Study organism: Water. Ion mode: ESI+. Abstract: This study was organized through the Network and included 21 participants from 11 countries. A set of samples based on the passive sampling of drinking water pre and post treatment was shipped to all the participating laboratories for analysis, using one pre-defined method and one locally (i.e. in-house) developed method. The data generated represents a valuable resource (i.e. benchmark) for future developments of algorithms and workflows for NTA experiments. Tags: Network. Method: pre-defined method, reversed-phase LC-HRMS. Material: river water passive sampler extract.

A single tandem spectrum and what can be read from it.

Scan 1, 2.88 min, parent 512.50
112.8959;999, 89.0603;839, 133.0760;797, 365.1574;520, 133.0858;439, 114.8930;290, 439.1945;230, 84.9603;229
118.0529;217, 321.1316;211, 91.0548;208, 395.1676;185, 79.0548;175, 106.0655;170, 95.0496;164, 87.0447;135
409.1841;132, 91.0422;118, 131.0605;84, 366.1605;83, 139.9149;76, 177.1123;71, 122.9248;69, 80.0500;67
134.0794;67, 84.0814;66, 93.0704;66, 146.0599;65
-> Likely inorganic or metal-containing ion. This scan alone may not settle the call. Confidence 0.78.
